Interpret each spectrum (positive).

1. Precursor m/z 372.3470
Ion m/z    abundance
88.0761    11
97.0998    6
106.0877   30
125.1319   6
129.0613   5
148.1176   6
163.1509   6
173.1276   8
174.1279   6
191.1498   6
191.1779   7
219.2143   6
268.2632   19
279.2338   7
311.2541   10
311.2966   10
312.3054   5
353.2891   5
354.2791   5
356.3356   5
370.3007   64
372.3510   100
Fragments with one fitting formula: 125.1319 C9H17+, 97.0998 C7H13+, 88.0761 C4H10NO+. It comes off at 7.4 min.

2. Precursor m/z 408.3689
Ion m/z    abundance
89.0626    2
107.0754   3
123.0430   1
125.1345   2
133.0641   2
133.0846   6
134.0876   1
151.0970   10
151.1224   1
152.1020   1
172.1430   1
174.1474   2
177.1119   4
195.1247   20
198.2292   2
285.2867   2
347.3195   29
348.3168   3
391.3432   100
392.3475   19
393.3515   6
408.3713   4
Tentatively 2-[2-[2-(2-tetradecoxyethoxy)ethoxy]ethoxy]ethanol, CCCCCCCCCCCCCCOCCOCCOCCOCCO or a related isomer (C22H46O5, [M+NH4]+). Class: Organooxygen compounds. It comes off at 7.4 min.
Assigned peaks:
  408.3713 = C22H50NO5+ (precursor)
  391.3432 = C22H47O5+ (NH3 lost)
  151.0970 = C6H15O4+
Chance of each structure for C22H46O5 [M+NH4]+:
  61% 2-[2-[2-(2-tetradecoxyethoxy)ethoxy]ethoxy]ethanol, CCCCCCCCCCCCCCOCCOCCOCCOCCO
  39% other

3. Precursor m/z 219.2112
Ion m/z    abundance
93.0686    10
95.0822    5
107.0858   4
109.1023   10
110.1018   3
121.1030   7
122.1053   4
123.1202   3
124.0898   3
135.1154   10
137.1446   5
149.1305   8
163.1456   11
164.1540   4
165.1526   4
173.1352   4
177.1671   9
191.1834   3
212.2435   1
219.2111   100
Tentative composition C16H27+. May be an in-source fragment. It comes off at 7.3 min.

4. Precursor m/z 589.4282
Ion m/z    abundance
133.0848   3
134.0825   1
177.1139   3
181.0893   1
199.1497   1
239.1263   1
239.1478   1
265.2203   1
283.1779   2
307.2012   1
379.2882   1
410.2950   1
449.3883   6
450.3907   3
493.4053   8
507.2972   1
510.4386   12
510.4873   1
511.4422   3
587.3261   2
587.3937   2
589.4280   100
Composition C30H62NaO9+; not identified further. This ion alone may not settle the call. It comes off at 7.4 min.

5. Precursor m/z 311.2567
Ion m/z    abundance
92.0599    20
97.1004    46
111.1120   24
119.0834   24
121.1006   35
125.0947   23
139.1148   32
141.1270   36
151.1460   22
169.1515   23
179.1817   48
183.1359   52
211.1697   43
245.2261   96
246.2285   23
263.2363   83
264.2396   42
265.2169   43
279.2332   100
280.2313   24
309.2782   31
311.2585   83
Tentative composition C19H35O3+. Some main peaks are unassigned, so the spectrum may be mixed. It comes off at 7.3 min.

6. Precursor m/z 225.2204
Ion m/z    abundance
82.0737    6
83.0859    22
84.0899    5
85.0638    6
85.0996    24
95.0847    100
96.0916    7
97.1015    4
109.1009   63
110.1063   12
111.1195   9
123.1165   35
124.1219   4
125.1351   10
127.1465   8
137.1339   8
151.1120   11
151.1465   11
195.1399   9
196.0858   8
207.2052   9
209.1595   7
Composition C15H29O+; not identified further. This scan alone may not settle the call. It comes off at 7.3 min.
Assigned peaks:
  123.1165 = C9H15+
  109.1009 = C8H13+
  95.0847 = C7H11+
  85.0638 = C5H9O+
  83.0859 = C6H11+

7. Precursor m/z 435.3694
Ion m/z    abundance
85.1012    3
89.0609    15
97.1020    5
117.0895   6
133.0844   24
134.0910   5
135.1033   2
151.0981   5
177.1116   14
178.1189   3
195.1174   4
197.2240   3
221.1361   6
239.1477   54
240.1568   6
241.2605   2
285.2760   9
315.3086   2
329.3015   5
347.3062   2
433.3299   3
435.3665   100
C24H51O6+; most likely C24H50O6 as [M+H]+. No structure assigned. This scan alone may not settle the call. It comes off at 7.4 min.
Assigned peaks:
  435.3665 = C24H51O6+ (precursor)
  239.1477 = C10H23O6+
  97.1020 = C7H13+
  85.1012 = C6H13+
Chance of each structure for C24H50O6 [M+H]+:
  31% CCCCCCCCCCCCCCOCCOCCOCCOCCOCCO
  5% CCCCCCCCOCCOCCOCCOCCOCCOCCCCCC
  3% CCCCCCCOCCOCCOCCOCCOCCOCCCCCCC
  61% other

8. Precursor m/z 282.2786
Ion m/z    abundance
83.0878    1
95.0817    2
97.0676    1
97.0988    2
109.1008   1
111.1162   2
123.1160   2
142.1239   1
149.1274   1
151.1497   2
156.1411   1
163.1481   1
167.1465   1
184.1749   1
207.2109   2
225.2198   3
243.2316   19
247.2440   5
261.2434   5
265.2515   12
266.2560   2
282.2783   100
Composition C18H36NO+; not identified further. This scan alone may not settle the call. It comes off at 7.3 min.

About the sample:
Sample origin: Homo sapiens
Instrument: maXis
Preparation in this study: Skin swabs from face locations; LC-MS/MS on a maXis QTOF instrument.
Time: day 14, 24 hours after use
Treatment: Colgate facial cleanser
Material: facial skin swab
Data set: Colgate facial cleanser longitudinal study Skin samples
